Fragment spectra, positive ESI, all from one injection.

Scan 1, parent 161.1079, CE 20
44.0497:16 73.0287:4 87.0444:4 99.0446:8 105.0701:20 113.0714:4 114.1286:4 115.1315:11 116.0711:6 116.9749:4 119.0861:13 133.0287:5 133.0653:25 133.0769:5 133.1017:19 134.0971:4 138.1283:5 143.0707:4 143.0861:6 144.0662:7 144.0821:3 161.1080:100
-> C10H13N2+; most likely C10H12N2 as [M+H]+. No structure assigned.

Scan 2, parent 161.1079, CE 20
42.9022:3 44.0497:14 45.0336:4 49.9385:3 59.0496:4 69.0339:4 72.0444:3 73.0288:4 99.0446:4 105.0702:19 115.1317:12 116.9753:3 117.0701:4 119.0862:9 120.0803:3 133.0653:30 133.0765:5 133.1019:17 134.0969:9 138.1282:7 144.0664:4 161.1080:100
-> C10H13N2+; most likely C10H12N2 as [M+H]+. No structure assigned.

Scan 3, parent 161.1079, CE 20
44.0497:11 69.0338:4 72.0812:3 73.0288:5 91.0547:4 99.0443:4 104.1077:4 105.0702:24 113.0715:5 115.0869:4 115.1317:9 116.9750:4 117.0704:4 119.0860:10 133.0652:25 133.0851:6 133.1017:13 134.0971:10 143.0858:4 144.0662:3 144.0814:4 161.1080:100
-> C10H13N2+; most likely C10H12N2 as [M+H]+. No structure assigned.

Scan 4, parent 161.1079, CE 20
44.0496:14[C2H6N+] 55.0545:3[C4H7+] 73.0288:3 99.0445:4 105.0701:15[C8H9+ loss of C2H4N2] 115.1312:11 116.0709:4 116.9753:3 117.0699:4[C9H9+ loss of CH4N2] 119.0860:10[C9H11+ loss of CH2N2] 133.0292:3 133.0651:24 133.0763:3[C8H9N2+ loss of C2H4] 133.1016:15 134.0968:31[C9H12N+ loss of HCN] 138.1286:3 143.0605:3 143.0855:3 144.0810:5[C10H10N+ loss of NH3] 153.9004:3 153.9929:3 161.1080:100[C10H13N2+ (precursor)]
-> C10H13N2+; most likely C10H12N2 as [M+H]+. No structure assigned. Confidence 0.73.

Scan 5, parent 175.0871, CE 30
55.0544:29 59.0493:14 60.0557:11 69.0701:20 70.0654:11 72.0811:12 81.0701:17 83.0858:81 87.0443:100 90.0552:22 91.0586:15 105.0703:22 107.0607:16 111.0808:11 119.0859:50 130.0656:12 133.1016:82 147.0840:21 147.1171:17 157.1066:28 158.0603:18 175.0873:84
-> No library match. No formula scored well. Mass differences fit NH3 to 158.0603, CH3NO to 130.0656. By mass alone: 130.0656 C9H8N+, 119.0859 C9H11+, 111.0808 C7H11O+, 107.0607 C6H7N2+, 105.0703 C8H9+, 83.0858 C6H11+, 81.0701 C6H9+, 69.0701 C5H9+, 59.0493 C3H7O+, 55.0544 C4H7+.

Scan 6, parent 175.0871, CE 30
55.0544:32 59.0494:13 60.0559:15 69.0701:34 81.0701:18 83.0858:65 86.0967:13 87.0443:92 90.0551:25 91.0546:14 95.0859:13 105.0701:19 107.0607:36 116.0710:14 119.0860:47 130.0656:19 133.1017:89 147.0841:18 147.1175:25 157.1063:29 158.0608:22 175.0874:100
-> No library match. No formula scored well. Mass differences fit NH3 to 158.0608, CH3NO to 130.0656. By mass alone: 130.0656 C9H8N+, 119.0860 C9H11+, 107.0607 C6H7N2+, 105.0701 C8H9+, 95.0859 C7H11+, 91.0546 C7H7+, 83.0858 C6H11+, 81.0701 C6H9+, 69.0701 C5H9+, 59.0494 C3H7O+, 55.0544 C4H7+.

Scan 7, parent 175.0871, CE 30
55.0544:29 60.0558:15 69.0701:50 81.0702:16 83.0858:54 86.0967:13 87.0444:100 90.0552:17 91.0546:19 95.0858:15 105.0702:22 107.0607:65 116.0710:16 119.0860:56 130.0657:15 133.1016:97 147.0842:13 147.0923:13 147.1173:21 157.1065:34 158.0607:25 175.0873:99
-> Ion formula probably C10H11N2O+. A better scan would help confirm this.

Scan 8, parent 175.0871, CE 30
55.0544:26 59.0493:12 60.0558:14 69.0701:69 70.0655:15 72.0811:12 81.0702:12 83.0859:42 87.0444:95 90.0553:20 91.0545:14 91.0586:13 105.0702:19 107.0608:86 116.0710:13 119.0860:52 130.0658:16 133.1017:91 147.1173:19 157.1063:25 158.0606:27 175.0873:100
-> Ion formula probably C10H11N2O+.

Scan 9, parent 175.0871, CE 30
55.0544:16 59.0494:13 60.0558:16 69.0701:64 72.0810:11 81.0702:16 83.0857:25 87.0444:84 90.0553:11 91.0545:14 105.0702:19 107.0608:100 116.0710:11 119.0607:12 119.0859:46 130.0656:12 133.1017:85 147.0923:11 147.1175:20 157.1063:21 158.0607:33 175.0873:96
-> Ion formula probably C10H11N2O+.

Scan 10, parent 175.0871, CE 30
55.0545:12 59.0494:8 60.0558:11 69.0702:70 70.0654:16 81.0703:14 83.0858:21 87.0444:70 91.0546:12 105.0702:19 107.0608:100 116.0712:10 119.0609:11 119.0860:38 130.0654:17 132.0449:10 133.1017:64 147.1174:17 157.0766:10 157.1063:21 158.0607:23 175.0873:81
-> Ion formula probably C10H11N2O+.

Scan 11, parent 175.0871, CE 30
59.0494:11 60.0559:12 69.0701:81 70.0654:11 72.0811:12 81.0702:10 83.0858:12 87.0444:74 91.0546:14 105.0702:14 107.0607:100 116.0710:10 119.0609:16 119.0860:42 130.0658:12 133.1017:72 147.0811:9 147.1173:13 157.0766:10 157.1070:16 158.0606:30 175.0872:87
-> Ion formula probably C10H11N2O+.

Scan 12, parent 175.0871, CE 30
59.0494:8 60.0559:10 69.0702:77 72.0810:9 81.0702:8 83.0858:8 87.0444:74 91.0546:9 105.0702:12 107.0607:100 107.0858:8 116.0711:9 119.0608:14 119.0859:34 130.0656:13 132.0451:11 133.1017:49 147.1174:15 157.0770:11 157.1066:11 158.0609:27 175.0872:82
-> Ion formula probably C10H11N2O+.

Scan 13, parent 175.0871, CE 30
41.0387:9[C3H5+] 59.0493:8[C3H7O+] 60.0558:12 69.0702:74 70.0654:9[C4H8N+] 72.0811:10 81.0701:8[C6H9+ loss of C4H2N2O] 87.0444:76 91.0545:10[C7H7+ loss of C3H4N2O] 105.0703:12[C8H9+ loss of C2H2N2O] 107.0608:100[C6H7N2+ loss of C4H4O] 116.0712:12 119.0607:18[C7H7N2+ loss of C3H4O] 119.0859:36[C9H11+ loss of CN2O] 130.0655:18[C9H8N+ loss of CH3NO] 132.0448:10[C8H6NO+ loss of C2H5N] 133.1017:52 147.1176:9 157.0765:13[C10H9N2+ loss of H2O] 157.1067:13 158.0606:35[C10H8NO+ loss of NH3] 175.0872:90[C10H11N2O+ (precursor)]
-> Ion formula probably C10H11N2O+. Confidence 0.89.

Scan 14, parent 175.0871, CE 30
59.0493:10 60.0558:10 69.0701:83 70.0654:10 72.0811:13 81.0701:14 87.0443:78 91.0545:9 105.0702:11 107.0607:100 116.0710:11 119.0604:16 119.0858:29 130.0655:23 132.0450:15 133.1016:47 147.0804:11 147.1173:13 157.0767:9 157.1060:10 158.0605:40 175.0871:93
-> Ion formula probably C10H11N2O+.

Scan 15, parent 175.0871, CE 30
59.0493:9[C3H7O+] 60.0558:14 69.0701:77 70.0654:9[C4H8N+] 72.0810:9 81.0701:11[C6H9+ loss of C4H2N2O] 87.0443:81 91.0545:8[C7H7+ loss of C3H4N2O] 105.0702:14[C8H9+ loss of C2H2N2O] 107.0607:100[C6H7N2+ loss of C4H4O] 116.0709:10 119.0610:13[C7H7N2+ loss of C3H4O] 119.0860:29[C9H11+ loss of CN2O] 130.0656:23[C9H8N+ loss of CH3NO] 132.0451:13[C8H6NO+ loss of C2H5N] 133.1017:44 147.0810:9 147.1176:15 157.0768:15[C10H9N2+ loss of H2O] 157.1058:9 158.0606:41[C10H8NO+ loss of NH3] 175.0871:96[C10H11N2O+ (precursor)]
-> Ion formula probably C10H11N2O+. Confidence 0.89.

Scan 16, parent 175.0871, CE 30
59.0493:10[C3H7O+] 60.0558:11 69.0701:53 72.0810:10 87.0443:68 91.0547:8[C7H7+ loss of C3H4N2O] 104.1073:9 105.0703:11[C8H9+ loss of C2H2N2O] 105.1107:10 107.0608:77[C6H7N2+ loss of C4H4O] 116.0710:8 119.0607:9[C7H7N2+ loss of C3H4O] 119.0860:30[C9H11+ loss of CN2O] 130.0654:19[C9H8N+ loss of CH3NO] 131.0858:8 132.0451:14[C8H6NO+ loss of C2H5N] 133.1017:39 147.0810:11 147.1176:13 157.0767:15[C10H9N2+ loss of H2O] 158.0606:49[C10H8NO+ loss of NH3] 175.0871:100[C10H11N2O+ (precursor)]
-> C10H11N2O+; most likely C10H10N2O as [M+H]+. No structure assigned. Confidence 0.78.

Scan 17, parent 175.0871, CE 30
59.0493:10[C3H7O+] 60.0559:10 69.0701:43 72.0811:7 87.0444:68 91.0546:10[C7H7+ loss of C3H4N2O] 95.0858:9 104.1074:9 105.0702:10[C8H9+ loss of C2H2N2O] 105.1106:10 107.0608:54[C6H7N2+ loss of C4H4O] 119.0607:8[C7H7N2+ loss of C3H4O] 119.0859:25[C9H11+ loss of CN2O] 130.0655:20[C9H8N+ loss of CH3NO] 132.0449:21[C8H6NO+ loss of C2H5N] 133.1018:32 147.0811:10 147.1174:14 157.0765:21[C10H9N2+ loss of H2O] 157.1057:8 158.0607:56[C10H8NO+ loss of NH3] 175.0872:100[C10H11N2O+ (precursor)]
-> C10H11N2O+; most likely C10H10N2O as [M+H]+. No structure assigned. Confidence 0.77.

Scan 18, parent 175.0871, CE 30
59.0493:9[C3H7O+] 60.0559:10 69.0701:34 81.0701:7[C6H9+ loss of C4H2N2O] 87.0443:60 91.0546:8[C7H7+ loss of C3H4N2O] 95.0859:7 104.1072:7 105.0702:9[C8H9+ loss of C2H2N2O] 105.1106:10 107.0607:48[C6H7N2+ loss of C4H4O] 116.0710:10 119.0859:20[C9H11+ loss of CN2O] 130.0655:25[C9H8N+ loss of CH3NO] 132.0448:21[C8H6NO+ loss of C2H5N] 133.1017:26 147.0812:12 147.0919:7[C9H11N2+ loss of CO] 147.1174:10 157.0767:21[C10H9N2+ loss of H2O] 158.0606:61[C10H8NO+ loss of NH3] 175.0871:100[C10H11N2O+ (precursor)]
-> C10H11N2O+; most likely C10H10N2O as [M+H]+. No structure assigned. Confidence 0.77.

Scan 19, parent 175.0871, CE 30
59.0493:8[C3H7O+] 60.0558:6 69.0701:27 72.0810:8 81.0702:6[C6H9+ loss of C4H2N2O] 87.0443:66 93.0701:8[C7H9+ loss of C3H2N2O] 104.1072:7 105.0703:9[C8H9+ loss of C2H2N2O] 105.1107:9 107.0607:35[C6H7N2+ loss of C4H4O] 116.0710:6 119.0859:16[C9H11+ loss of CN2O] 130.0656:27[C9H8N+ loss of CH3NO] 132.0448:21[C8H6NO+ loss of C2H5N] 133.1018:25 147.0809:6 147.1172:10 148.1127:8 157.0765:23[C10H9N2+ loss of H2O] 158.0607:73[C10H8NO+ loss of NH3] 175.0872:100[C10H11N2O+ (precursor)]
-> C10H11N2O+; most likely C10H10N2O as [M+H]+. No structure assigned. Confidence 0.77.

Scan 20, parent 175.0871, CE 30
43.0181:6[C2H3O+] 59.0494:11[C3H7O+] 69.0701:13 72.0811:7 87.0443:67 91.0546:8[C7H7+ loss of C3H4N2O] 105.0704:7[C8H9+ loss of C2H2N2O] 106.0656:7[C7H8N+ loss of C3H3NO] 107.0607:13[C6H7N2+ loss of C4H4O] 119.0608:27[C7H7N2+ loss of C3H4O] 119.0859:20[C9H11+ loss of CN2O] 130.0655:32[C9H8N+ loss of CH3NO] 132.0448:26[C8H6NO+ loss of C2H5N] 133.0764:25[C8H9N2+ loss of C2H2O] 133.1016:17 147.0807:14 147.0923:6[C9H11N2+ loss of CO] 147.1173:10 148.1126:9 157.0767:21[C10H9N2+ loss of H2O] 158.0606:70[C10H8NO+ loss of NH3] 175.0872:100[C10H11N2O+ (precursor)]
-> C10H11N2O+; most likely C10H10N2O as [M+H]+. No structure assigned. Confidence 0.77.

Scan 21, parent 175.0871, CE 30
59.0494:9[C3H7O+] 69.0701:12 72.0811:9 87.0443:56 91.0545:9[C7H7+ loss of C3H4N2O] 105.0703:8[C8H9+ loss of C2H2N2O] 106.0656:7[C7H8N+ loss of C3H3NO] 107.0605:12[C6H7N2+ loss of C4H4O] 119.0608:47[C7H7N2+ loss of C3H4O] 119.0859:16[C9H11+ loss of CN2O] 129.0703:6 130.0656:29[C9H8N+ loss of CH3NO] 132.0449:17[C8H6NO+ loss of C2H5N] 133.0764:28[C8H9N2+ loss of C2H2O] 133.1016:14 147.0808:9 147.1171:9 148.1126:8 157.0765:22[C10H9N2+ loss of H2O] 158.0605:57[C10H8NO+ loss of NH3] 164.1077:7 175.0873:100[C10H11N2O+ (precursor)]
-> C10H11N2O+; most likely C10H10N2O as [M+H]+. No structure assigned. Confidence 0.78.

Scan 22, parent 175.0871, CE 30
59.0494:9[C3H7O+] 69.0701:11 70.0655:8[C4H8N+] 72.0810:13 87.0443:75 91.0544:11[C7H7+ loss of C3H4N2O] 105.0703:11[C8H9+ loss of C2H2N2O] 107.0609:13[C6H7N2+ loss of C4H4O] 119.0608:63[C7H7N2+ loss of C3H4O] 119.0858:20[C9H11+ loss of CN2O] 129.0704:8 130.0656:28[C9H8N+ loss of CH3NO] 132.0448:23[C8H6NO+ loss of C2H5N] 133.0653:9[C9H9O+ loss of CH2N2] 133.0765:44[C8H9N2+ loss of C2H2O] 133.1019:15 147.0812:13 147.1177:12 148.1127:8 157.0767:20[C10H9N2+ loss of H2O] 158.0606:63[C10H8NO+ loss of NH3] 175.0873:100[C10H11N2O+ (precursor)]
-> C10H11N2O+; most likely C10H10N2O as [M+H]+. No structure assigned. Confidence 0.78.

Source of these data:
Mass spectrometer: Thermo Orbitrap Exploris 480
Preparation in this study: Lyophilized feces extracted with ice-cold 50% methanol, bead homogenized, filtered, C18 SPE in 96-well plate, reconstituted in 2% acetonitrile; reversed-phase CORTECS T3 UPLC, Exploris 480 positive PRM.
This injection: clinical group: ME/CFS patient; material: feces; extract: 50% methanol, C18 solid phase extraction; chromatography: Reversed phase; CORTECS UPLC T3 (50 x 2.1mm, 1.6um); sample source: Fecal sample
Study: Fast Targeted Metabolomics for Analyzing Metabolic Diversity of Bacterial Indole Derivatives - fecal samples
